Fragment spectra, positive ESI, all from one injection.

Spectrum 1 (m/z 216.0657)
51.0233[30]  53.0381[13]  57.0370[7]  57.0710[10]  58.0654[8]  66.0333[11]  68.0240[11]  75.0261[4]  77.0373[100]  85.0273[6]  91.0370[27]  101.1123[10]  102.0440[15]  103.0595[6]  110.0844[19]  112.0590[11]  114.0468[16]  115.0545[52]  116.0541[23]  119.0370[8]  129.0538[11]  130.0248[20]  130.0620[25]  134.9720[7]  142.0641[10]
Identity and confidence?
C12H10NO3+; most likely C12H9NO3 as [M+H]+. No structure assigned. This scan alone may not settle the call. (p = 0.74). RT = 70 s.
Peak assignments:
142.0641 C10H8N+ loss of C2H2O3
115.0545 C9H7+ loss of C3H3NO3
85.0273 C4H5O2+ loss of C8H5NO
77.0373 C6H5+ loss of C6H5NO3
66.0333 C4H4N+ loss of C8H6O3
53.0381 C4H5+ loss of C8H5NO3
51.0233 C4H3+ loss of C8H7NO3

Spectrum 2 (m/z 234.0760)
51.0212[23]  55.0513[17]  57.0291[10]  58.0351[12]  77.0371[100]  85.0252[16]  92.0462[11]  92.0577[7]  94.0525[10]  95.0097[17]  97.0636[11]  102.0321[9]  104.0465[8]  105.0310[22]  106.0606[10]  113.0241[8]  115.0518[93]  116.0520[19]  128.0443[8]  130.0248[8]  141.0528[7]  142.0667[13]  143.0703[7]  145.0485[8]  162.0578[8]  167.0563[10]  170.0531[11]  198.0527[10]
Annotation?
Best ion formula, uncertain: C12H12NO4+. This scan alone may not settle the call. Some main peaks are unassigned, so the spectrum may be mixed. RT = 67 s

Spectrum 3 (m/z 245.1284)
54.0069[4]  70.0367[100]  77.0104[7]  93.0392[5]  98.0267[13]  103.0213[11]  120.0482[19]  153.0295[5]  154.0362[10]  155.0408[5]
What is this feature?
Best ion formula, uncertain: C14H17N2O2+. This scan alone may not settle the call. Some main peaks are unassigned, so the spectrum may be mixed. RT = 77 s

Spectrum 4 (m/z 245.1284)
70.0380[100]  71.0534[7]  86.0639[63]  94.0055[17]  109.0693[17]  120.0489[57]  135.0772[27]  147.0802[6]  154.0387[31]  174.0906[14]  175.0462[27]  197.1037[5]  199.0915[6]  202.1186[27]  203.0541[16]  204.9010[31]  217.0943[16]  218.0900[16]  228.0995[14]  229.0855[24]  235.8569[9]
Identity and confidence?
Best ion formula, uncertain: C14H17N2O2+. This scan alone may not settle the call. RT = 78 s

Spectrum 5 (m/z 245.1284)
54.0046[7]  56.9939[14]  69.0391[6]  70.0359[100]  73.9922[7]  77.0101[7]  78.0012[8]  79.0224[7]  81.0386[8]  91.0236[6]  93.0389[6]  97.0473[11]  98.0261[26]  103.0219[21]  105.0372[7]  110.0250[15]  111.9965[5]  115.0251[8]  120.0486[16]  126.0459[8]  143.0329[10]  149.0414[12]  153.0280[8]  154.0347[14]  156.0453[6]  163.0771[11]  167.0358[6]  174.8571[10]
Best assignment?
Best ion formula, uncertain: C14H17N2O2+. This scan alone may not settle the call. Some main peaks are unassigned, so the spectrum may be mixed. RT = 78 s

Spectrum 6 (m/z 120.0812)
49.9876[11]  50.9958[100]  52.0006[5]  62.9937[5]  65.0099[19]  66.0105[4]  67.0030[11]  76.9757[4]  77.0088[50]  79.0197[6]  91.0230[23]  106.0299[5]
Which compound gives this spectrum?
Best ion formula, uncertain: C8H10N+. This scan alone may not settle the call. Some main peaks are unassigned, so the spectrum may be mixed. RT = 78 s

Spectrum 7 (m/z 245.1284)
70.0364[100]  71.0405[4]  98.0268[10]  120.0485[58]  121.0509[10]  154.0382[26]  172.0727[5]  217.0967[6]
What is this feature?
Best ion formula, uncertain: C14H17N2O2+. This scan alone may not settle the call. Some main peaks are unassigned, so the spectrum may be mixed. RT = 76 s

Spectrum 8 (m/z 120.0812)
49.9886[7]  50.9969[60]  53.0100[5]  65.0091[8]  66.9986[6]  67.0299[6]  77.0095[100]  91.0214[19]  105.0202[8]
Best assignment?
Best ion formula, uncertain: C8H10N+. This scan alone may not settle the call. Some main peaks are unassigned, so the spectrum may be mixed. RT = 77 s

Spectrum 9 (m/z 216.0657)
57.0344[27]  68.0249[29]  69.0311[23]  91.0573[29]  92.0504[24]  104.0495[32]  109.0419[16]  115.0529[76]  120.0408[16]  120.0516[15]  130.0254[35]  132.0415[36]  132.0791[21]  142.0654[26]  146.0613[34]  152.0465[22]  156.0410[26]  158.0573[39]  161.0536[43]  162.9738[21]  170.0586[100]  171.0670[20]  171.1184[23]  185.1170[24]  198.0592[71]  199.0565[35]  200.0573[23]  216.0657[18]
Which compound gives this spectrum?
Best ion formula, uncertain: C12H10NO3+. Some main peaks are unassigned, so the spectrum may be mixed. RT = 70 s

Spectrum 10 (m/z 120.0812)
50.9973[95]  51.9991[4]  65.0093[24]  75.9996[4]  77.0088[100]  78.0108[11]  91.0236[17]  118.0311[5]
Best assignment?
Best ion formula, uncertain: C8H10N+. This scan alone may not settle the call. Some main peaks are unassigned, so the spectrum may be mixed. RT = 76 s

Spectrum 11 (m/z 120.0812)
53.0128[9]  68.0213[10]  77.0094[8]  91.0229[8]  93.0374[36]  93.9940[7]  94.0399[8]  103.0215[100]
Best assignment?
Best ion formula, uncertain: C8H10N+. RT = 77 s

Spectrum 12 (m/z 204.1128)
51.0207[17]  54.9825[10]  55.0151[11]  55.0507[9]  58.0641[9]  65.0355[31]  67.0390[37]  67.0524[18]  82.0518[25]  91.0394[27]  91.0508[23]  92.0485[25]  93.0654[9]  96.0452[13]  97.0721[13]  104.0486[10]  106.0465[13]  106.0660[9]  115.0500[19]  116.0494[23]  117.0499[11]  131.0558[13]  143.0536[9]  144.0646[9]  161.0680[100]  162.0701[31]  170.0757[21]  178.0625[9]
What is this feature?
Fragments with one fitting formula: 116.0494 C8H6N+, 58.0641 C3H8N+. RT = 71 s

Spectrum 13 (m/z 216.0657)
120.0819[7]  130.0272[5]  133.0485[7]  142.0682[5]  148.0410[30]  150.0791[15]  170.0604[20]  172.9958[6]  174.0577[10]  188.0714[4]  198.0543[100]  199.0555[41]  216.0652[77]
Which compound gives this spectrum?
Best ion formula, uncertain: C12H10NO3+. (p = 0.70). RT = 70 s.
Peak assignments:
216.0652 C12H10NO3+ precursor
198.0543 C12H8NO2+ loss of H2O
188.0714 C11H10NO2+ loss of CO
170.0604 C11H8NO+ loss of CH2O2

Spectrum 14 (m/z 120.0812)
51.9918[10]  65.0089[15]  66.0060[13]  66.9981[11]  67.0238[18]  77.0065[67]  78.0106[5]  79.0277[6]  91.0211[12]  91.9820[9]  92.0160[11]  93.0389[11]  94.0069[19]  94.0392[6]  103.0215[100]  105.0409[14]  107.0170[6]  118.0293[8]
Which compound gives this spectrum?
Best ion formula, uncertain: C8H10N+. Some main peaks are unassigned, so the spectrum may be mixed. RT = 78 s

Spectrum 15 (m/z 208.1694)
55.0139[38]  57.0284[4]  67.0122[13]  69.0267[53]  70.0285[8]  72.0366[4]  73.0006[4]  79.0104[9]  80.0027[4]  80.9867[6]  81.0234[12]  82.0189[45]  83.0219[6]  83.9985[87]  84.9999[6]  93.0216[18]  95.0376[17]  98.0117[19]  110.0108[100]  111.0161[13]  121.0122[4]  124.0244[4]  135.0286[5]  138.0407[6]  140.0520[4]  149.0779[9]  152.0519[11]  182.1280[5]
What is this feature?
Best ion formula, uncertain: C13H22NO+. This scan alone may not settle the call. Some main peaks are unassigned, so the spectrum may be mixed. RT = 81 s

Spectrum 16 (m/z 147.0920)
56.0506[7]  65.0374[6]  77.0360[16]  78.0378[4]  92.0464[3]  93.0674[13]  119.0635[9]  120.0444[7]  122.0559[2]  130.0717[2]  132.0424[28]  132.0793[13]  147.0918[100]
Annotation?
Composition C9H11N2+; not identified further. This scan alone may not settle the call. RT = 68 s

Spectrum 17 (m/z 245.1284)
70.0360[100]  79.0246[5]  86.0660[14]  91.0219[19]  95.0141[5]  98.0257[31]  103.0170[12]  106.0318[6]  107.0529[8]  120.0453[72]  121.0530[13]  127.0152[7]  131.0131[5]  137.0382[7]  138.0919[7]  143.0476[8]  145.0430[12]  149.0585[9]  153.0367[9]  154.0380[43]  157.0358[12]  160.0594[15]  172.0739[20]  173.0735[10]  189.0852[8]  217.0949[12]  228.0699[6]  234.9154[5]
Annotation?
Best ion formula, uncertain: C14H17N2O2+. This scan alone may not settle the call. Some main peaks are unassigned, so the spectrum may be mixed. RT = 78 s

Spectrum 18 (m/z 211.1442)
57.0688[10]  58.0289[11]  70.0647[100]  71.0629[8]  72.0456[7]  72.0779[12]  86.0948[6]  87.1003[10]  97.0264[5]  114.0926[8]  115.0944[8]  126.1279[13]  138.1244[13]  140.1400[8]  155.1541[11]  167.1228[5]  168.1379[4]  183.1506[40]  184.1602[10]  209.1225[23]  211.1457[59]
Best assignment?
Tentatively Cyclo(proline-leucine), CC(C)CC1NC(=O)C2CCCN2C1=O or a related isomer (C11H18N2O2, [M+H]+). (p = 0.60). RT = 74 s.
Peak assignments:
211.1457 C11H19N2O2+ precursor
168.1379 C10H18NO+ loss of HNCO
155.1541 C9H19N2+ loss of C2O2
126.1279 C8H16N+ loss of C3H3NO2
86.0948 C5H12N+ loss of C6H7NO2
72.0456 C3H6NO+ loss of C8H13NO
70.0647 C4H8N+ loss of C7H11NO2
58.0289 C2H4NO+ loss of C9H15NO
57.0688 C4H9+ loss of C7H10N2O2
Structure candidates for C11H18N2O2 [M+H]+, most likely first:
Cyclo(proline-leucine), CC(C)CC1NC(=O)C2CCCN2C1=O 0.47
none of these 0.53

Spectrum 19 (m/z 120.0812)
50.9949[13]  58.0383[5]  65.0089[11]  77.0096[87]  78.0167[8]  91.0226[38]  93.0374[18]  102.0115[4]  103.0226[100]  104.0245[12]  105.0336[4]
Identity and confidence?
Best ion formula, uncertain: C8H10N+. Some main peaks are unassigned, so the spectrum may be mixed. RT = 77 s

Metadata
Species: Antarctic bacteria
Acquired on: Agilent QTOF
Treatment: untreated control
Medium: CGA
Data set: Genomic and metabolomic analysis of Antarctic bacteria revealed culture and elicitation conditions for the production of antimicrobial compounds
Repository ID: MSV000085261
